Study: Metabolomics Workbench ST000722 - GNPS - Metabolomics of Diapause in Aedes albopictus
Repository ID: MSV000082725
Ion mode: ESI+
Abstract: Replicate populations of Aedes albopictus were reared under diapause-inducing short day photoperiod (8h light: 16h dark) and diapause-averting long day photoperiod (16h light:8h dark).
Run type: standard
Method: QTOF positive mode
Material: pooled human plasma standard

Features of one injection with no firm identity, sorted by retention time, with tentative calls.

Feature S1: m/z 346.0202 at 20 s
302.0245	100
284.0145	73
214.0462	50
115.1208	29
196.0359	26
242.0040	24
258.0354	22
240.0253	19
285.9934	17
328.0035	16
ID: Reads as metal adduct ion.

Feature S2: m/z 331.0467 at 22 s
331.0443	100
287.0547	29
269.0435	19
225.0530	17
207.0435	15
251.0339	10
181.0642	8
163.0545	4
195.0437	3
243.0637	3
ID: Likely calcium adduct ion: CaC10H15N2O8+. A better scan would help confirm this.

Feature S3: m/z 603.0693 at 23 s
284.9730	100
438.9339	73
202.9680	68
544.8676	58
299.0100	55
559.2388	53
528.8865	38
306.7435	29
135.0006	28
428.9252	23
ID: Reads as inorganic or metal-containing ion.

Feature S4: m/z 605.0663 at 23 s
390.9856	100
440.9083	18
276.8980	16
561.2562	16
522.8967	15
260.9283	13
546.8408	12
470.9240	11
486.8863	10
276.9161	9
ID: Reads as inorganic or metal-containing ion.

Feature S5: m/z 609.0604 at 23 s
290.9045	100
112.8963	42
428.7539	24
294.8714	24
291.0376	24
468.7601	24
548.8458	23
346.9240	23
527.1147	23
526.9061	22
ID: Reads as inorganic or metal-containing ion.

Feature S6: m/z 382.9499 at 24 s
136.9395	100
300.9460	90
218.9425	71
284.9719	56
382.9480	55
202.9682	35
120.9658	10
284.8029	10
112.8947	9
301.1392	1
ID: Reads as inorganic or metal-containing ion.

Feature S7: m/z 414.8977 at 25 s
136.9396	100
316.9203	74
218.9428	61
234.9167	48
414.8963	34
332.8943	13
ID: Reads as inorganic or metal-containing ion.

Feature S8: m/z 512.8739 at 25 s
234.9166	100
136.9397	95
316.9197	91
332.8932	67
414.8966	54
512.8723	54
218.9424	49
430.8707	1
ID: Reads as inorganic or metal-containing ion.

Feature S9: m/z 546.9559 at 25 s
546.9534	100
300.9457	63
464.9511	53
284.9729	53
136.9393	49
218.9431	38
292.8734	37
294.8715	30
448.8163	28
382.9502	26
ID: Reads as inorganic or metal-containing ion.

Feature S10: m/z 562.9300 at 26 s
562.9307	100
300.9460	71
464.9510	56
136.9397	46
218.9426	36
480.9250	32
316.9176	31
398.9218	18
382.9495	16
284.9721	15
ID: Reads as inorganic or metal-containing ion.

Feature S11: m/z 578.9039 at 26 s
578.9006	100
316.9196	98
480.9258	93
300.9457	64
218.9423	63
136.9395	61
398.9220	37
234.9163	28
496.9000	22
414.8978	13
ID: Reads as inorganic or metal-containing ion.

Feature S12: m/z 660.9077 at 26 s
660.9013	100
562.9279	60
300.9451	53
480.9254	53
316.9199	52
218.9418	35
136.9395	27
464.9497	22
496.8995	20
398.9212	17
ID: Reads as inorganic or metal-containing ion.

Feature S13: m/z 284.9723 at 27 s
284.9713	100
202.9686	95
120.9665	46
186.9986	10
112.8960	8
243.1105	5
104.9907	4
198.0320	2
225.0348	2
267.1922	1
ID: Reads as inorganic or metal-containing ion.

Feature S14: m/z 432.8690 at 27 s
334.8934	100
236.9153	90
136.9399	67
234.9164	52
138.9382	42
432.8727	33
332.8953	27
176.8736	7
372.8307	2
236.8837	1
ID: Reads as inorganic or metal-containing ion.

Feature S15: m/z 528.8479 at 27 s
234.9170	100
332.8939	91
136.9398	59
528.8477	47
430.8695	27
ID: Reads as inorganic or metal-containing ion.

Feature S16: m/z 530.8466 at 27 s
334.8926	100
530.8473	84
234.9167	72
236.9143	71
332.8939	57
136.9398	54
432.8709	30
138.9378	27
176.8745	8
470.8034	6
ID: Reads as inorganic or metal-containing ion.

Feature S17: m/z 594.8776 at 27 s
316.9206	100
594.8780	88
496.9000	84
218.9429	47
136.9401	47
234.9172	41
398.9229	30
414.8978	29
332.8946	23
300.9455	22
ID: Reads as inorganic or metal-containing ion.

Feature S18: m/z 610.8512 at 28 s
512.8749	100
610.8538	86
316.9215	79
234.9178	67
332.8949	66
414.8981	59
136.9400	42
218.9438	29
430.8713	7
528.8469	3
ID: Reads as inorganic or metal-containing ion.

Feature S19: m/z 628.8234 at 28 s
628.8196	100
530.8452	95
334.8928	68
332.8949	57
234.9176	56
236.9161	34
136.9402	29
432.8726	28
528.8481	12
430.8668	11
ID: Reads as inorganic or metal-containing ion.

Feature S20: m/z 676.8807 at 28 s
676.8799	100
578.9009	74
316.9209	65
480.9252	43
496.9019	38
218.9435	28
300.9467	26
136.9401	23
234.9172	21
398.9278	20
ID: Reads as inorganic or metal-containing ion.

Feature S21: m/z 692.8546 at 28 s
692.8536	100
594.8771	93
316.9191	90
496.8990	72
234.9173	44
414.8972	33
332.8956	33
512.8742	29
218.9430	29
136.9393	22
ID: Reads as inorganic or metal-containing ion.

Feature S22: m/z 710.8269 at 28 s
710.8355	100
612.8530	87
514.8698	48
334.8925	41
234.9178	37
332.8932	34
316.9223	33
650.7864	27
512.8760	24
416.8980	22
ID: Likely salt cluster ion: C9H13O20PNa7K2+.

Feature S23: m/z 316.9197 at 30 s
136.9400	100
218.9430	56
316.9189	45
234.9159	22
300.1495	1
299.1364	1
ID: Likely salt cluster ion: C4H9O8PNaK2+.

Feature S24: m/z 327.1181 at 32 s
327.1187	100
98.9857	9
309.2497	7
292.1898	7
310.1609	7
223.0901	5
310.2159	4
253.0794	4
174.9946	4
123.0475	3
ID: Best ion formula, uncertain: C14H19N2O7+. This spectrum alone may not be enough to confirm it.

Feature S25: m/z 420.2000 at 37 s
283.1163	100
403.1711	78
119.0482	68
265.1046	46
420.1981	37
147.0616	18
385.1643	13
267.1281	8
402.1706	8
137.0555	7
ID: Best ion formula, uncertain: C22H30NO7+. This spectrum alone may not be enough to confirm it.
Annotated peaks: 119.0482: C8H7O+; 283.1163: C14H19O6+; 385.1643: C22H25O6+ loss of H2O + NH3; 420.1981: C22H30NO7+ (precursor)

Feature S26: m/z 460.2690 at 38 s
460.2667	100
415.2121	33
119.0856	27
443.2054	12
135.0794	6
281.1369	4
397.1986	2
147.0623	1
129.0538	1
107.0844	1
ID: Best ion formula, uncertain: C26H38NO6+.
Annotated peaks: 119.0856: C9H11+; 135.0794: C9H11O+; 281.1369: C15H21O5+; 397.1986: C24H29O5+ loss of C2H9NO; 415.2121: C24H31O6+ loss of C2H7N; 460.2667: C26H38NO6+ (precursor)

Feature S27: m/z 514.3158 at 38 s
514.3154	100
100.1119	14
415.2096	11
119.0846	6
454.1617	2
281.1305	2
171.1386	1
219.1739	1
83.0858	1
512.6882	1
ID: Tentative formulas, best first: C30H44NO6+ (81% of fragment height). Under C30H44NO6+: fragment formulas: 415.2096 C24H31O6+, 281.1305 C22H17+, 219.1739 C15H23O+, 171.1386 C10H19O2+, 119.0846 C9H11+, 100.1119 C6H14N+, 83.0858 C6H11+.

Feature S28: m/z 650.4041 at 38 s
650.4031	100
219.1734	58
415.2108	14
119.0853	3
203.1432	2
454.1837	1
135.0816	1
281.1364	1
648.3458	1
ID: Low-mass fragments fit 119.0853 C9H11+. Tentative formulas, best first: C39H56NO7+ (91% of fragment height).

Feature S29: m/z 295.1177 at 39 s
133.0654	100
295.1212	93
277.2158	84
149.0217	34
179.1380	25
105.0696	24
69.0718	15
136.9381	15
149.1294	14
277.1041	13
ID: Neutral losses: C6H10O5 to 133.0654. Low-mass fragments fit 105.0696 C8H9+.

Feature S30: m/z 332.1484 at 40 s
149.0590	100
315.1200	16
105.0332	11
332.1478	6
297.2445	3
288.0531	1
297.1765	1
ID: [M+NH4]+ of C18H18O5, probably Diethylene glycol dibenzoate, O=C(OCCOCCOC(=O)c1ccccc1)c1ccccc1.
Structure candidates for C18H18O5 [M+NH4]+, most likely first: Diethylene glycol dibenzoate, O=C(OCCOCCOC(=O)c1ccccc1)c1ccccc1: 0.87; none of these: 0.13
Annotated peaks: 105.0332: C7H5O+ benzoyl; 149.0590: C9H9O2+ (*CCOC(=O)c1ccccc1); 332.1478: C18H22NO5+ (precursor)

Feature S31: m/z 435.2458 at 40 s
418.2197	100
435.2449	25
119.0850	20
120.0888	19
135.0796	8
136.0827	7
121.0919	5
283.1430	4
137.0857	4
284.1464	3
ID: Neutral losses: NH3 to 418.2197. Low-mass fragments fit 119.0850 C9H11+.

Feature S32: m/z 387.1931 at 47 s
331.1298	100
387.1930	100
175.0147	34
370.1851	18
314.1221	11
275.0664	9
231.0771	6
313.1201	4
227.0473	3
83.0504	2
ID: Neutral losses: C4H8 to 331.1298. Tentative formulas, best first: C19H32O6P+ (73% of fragment height).

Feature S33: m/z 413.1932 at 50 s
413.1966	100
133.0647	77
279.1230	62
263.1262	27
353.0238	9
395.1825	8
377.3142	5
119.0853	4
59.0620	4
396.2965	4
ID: Ion C24H29O6+, likely [M+H]+ of C24H28O6; structure open.
Annotated peaks: 119.0853: C9H11+; 133.0647: C9H9O+; 263.1262: C15H19O4+; 279.1230: C15H19O5+; 395.1825: C24H27O5+ loss of H2O; 413.1966: C24H29O6+ (precursor)

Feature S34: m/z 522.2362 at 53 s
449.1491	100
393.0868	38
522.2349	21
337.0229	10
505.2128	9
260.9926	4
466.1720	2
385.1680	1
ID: Tentative formulas, best first: C23H42NO8P2+ (100% of fragment height).
